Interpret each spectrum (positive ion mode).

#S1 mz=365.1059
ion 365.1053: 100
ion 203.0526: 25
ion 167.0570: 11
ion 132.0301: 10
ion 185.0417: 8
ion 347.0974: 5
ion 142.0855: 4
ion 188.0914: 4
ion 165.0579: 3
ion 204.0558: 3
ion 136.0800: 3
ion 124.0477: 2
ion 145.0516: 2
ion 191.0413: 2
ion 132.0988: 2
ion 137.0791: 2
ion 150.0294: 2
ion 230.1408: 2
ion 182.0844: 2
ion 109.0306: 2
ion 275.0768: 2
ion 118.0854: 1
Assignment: Likely formula C12H22O11 ([M+Na]+, ion C12H22NaO11+). It comes off at 0.4 min.

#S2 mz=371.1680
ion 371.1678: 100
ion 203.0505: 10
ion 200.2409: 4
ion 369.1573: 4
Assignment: Ion formula probably C16H28NaO8+. It comes off at 3.0 min.

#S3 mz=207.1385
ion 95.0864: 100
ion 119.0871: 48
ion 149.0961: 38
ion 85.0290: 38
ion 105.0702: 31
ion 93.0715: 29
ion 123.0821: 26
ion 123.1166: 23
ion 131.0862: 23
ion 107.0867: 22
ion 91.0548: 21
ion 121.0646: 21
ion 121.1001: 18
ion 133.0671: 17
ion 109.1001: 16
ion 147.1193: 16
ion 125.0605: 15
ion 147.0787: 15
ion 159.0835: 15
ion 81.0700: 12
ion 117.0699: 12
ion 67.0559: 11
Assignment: Likely formula C13H18O2 ([M+H]+, ion C13H19O2+). Confidence 0.80. It comes off at 3.4 min.
Structure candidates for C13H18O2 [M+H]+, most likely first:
- 4-Oxo-b-ionone, CC(=O)C=CC1=C(C)C(=O)CCC1(C)C, p=0.06
- 3,5,5-trimethyl-4-[(E)-3-oxobut-1-enyl]cyclohex-3-en-1-one, CC(=O)C=CC1=C(C)CC(=O)CC1(C)C, p=0.04
- other, p=0.90
Assigned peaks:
- 81.0700: C6H9+
- 85.0290: C4H5O2+
- 91.0548: C7H7+
- 95.0864: C7H11+
- 105.0702: C8H9+
- 107.0867: C8H11+
- 117.0699: C9H9+
- 121.0646: C8H9O+
- 123.1166: C9H15+
- 125.0605: C7H9O2+
- 131.0862: C10H11+
- 149.0961: C10H13O+

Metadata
Source given for the study: food metagenome
Acquired on: maXis
Preparation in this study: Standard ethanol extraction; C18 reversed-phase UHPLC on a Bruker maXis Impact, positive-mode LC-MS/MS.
Sample: extract: ethanol; method: C18 RP-UHPLC, positive mode, maXis Impact
Project: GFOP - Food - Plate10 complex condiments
